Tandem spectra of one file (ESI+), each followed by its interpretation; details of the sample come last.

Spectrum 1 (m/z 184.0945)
60.081 7 C3H10N+
86.096 29 C5H12N+ loss of C2H3NaO3
124.938 41
125.000 19
125.021 100 C4H6NaO3+ loss of C3H9N
126.024 7
142.948 4
143.031 3
166.047 4
167.980 3
184.094 25 C7H15NNaO3+ (precursor)
Annotation: C7H15NNaO3+; most likely C7H15NO3 as [M+Na]+. No structure assigned. Another ion of the same compound would help confirm this. tR 19 s.

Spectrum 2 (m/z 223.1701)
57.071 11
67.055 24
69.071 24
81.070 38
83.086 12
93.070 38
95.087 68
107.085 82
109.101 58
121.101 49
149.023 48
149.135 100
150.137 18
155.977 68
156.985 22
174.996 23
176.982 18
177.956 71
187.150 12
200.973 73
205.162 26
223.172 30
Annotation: Ion formula C14H23O2+; adduct and structure open. tR 243 s.

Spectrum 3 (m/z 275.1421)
70.065 15 C4H8N+
84.081 5 C5H10N+
86.007 12 C3H4NS+
86.097 20 C5H12N+
93.070 4 C7H9+
97.012 11 C5H5S+
110.072 5
116.071 19 C5H10NO2+
129.103 6 C6H13N2O+
130.051 5
132.012 33 C4H6NO2S+
135.082 14
146.029 18
154.123 33 C9H16NO+
169.070 12
195.086 8
212.110 27 C11H18NOS+ loss of CH5NO2
229.141 11
230.124 9
258.120 27
268.894 5
275.142 100 C12H23N2O3S+ (precursor)
Annotation: Tentative composition C12H23N2O3S+. tR 115 s.

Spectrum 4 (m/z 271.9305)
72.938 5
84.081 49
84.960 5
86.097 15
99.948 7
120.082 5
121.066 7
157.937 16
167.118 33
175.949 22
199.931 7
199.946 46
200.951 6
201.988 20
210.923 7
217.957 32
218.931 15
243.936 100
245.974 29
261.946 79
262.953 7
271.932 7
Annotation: Precursor loses CO to 243.936. tR 97 s.

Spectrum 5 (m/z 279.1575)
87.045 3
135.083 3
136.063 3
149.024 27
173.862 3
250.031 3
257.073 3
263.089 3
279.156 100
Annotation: Low-mass fragments fit 87.045 C4H7O2+. Ranked ion formulas (unconfirmed): C16H23O4+ (40% of fragment height). tR 178 s.

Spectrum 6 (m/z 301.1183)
109.105 3
136.064 21
177.067 4 C9H9N2O2+
199.089 4
213.106 7
216.122 3
225.069 4
226.074 24
227.084 16
227.121 6
229.100 21
240.093 7
241.097 100 C14H13N2O2+ loss of C2H4O2
242.105 15
255.112 35 C15H15N2O2+ loss of CH2O2
256.097 8 C15H14NO3+ loss of CH3NO
256.121 7
260.710 3
283.107 58 C16H15N2O3+ loss of H2O
284.113 6
285.127 16
301.122 5 C16H17N2O4+ (precursor)
Annotation: C16H17N2O4+; most likely C16H16N2O4 as [M+H]+. No structure assigned. tR 185 s.
Candidates for C16H16N2O4 [M+H]+, with the chance of each: 16% C=CC1=C(C)C(=CC2=NC(=O)C(CCC(=O)O)=C2C)NC1=O; 84% none of these

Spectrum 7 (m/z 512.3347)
60.081 5 C3H10N+
86.096 16 C5H12N+
104.107 80 C5H14NO+
105.112 5
125.000 6 C2H6O4P+
184.073 100 C5H15NO4P+
185.077 6
494.322 6 C24H49NO7P+ loss of H2O
512.335 22 C24H51NO8P+ (precursor)
Annotation: A weak lead: LPC 16:0;O, C24H50NO8P, [M+H]+. tR 252 s.

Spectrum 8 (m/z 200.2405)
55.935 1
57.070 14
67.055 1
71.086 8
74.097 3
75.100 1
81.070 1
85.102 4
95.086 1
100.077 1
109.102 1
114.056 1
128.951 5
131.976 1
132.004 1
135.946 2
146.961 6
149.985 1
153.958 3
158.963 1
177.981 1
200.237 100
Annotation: Unknown. tR 270 s.

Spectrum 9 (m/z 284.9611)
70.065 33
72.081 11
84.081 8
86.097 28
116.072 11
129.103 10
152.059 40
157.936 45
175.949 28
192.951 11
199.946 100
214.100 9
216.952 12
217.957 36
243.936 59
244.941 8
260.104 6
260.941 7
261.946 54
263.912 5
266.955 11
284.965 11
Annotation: Low-mass fragments fit 84.081 C5H10N+, 72.081 C4H10N+, 70.065 C4H8N+. Possible markers: 70.065 (proline immonium). tR 96 s.

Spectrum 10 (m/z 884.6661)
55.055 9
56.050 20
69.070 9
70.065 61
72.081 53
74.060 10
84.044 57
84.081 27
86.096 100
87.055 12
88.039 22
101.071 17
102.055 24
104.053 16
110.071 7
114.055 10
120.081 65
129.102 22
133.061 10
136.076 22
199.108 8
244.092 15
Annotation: Low-mass fragments fit 120.081 C8H10N+, 114.055 C5H8NO2+, 102.055 C4H8NO2+, 101.071 C4H9N2O+, 88.039 C3H6NO2+, 87.055 C3H7N2O+, 86.096 C5H12N+, 84.081 C5H10N+, 84.044 C4H6NO+, 74.060 C3H8NO+, 72.081 C4H10N+, 70.065 C4H8N+, 69.070 C5H9+, 56.050 C3H6N+, 55.055 C4H7+. Possible markers: 120.081 (phenylalanine immonium), 86.096 (leucine or isoleucine immonium), 84.081 (lysine or pipecolate immonium). tR 245 s.

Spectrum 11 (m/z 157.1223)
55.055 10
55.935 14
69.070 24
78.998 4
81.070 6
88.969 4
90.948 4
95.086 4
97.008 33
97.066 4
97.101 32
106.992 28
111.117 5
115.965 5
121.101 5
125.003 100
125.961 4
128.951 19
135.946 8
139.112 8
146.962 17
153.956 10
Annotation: C9H17O2+; most likely C9H16O2 as [M+H]+. No structure assigned. Some main peaks are unassigned, so the spectrum may be mixed. tR 190 s.

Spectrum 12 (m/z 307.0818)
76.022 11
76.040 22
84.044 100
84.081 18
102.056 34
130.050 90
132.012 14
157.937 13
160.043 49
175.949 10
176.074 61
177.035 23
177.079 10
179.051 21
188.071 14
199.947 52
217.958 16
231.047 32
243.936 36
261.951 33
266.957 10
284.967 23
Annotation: Low-mass fragments fit 130.050 C5H8NO3+, 102.056 C4H8NO2+, 84.081 C5H10N+, 84.044 C4H6NO+, 76.040 C2H6NO2+. Possible markers: 84.081 (lysine or pipecolate immonium), 84.044 (glutamate or glutamine fragment). tR 66 s.

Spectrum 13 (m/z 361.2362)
79.055 11 C6H7+
81.071 23 C6H9+
91.055 12 C7H7+
93.071 28 C7H9+
95.086 23 C7H11+
105.071 25 C8H9+
107.086 24 C8H11+
117.071 14 C9H9+
119.087 23 C9H11+
129.071 11 C10H9+
131.087 12 C10H11+
143.087 21
157.102 10 C12H13+
161.134 11
171.118 11
197.135 11
267.887 26
268.890 100
285.895 10
293.903 35
310.903 17
325.216 41 C22H29O2+ loss of 2 H2O
Annotation: Ion formula C22H33O4+; adduct and structure open. tR 259 s.

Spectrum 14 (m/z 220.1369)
55.055 10 C4H7+
58.066 4 C3H8N+
61.011 20 C2H5S+
83.086 24 C6H11+
90.977 7
97.101 63 C7H13+
98.106 7
107.087 10 C8H11+
119.050 4
125.096 100 C8H13O+ loss of C2H9NOS
126.101 13
143.107 31 C8H15O2+ loss of C2H7NS
152.073 13 C5H14NO2S+ loss of C5H8
162.057 20
166.050 23
175.028 20
178.126 8 C8H20NOS+ loss of C2H2O
180.066 58
193.039 13
194.084 7
203.110 97 C10H19O2S+ loss of NH3
204.114 15
Annotation: Tentative composition C10H22NO2S+. tR 170 s.

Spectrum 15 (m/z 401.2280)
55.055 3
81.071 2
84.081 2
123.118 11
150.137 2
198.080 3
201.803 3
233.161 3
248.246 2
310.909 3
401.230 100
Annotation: Low-mass fragments fit 123.118 C9H15+, 84.081 C5H10N+, 81.071 C6H9+, 55.055 C4H7+. Possible markers: 84.081 (lysine or pipecolate immonium). tR 256 s.

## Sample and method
Species: Mus musculus
Mass spectrometer: Q-Exactive
Study design: Lung tissue from male LDLR knockout mice on a high-fat diet was extracted for small molecules. Mice were exposed to intermittent hypoxia/hypercapnia (IHH) in a chamber or kept in air on the counter, for 4, 6 or 8 weeks.
Preparation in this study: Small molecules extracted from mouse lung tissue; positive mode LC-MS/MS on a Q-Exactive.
This injection: medium: high-fat diet; genotype: LDLR knockout; material: lung tissue; setting: On counter; method: positive mode LC-MS/MS, Q-Exactive; latitude and longitude as deposited: 32.84 N, 117.26 W; time: 4 weeks; treatment: air control
Title: Mouse Lung Tissue Extract
Keywords: Mouse, Lung
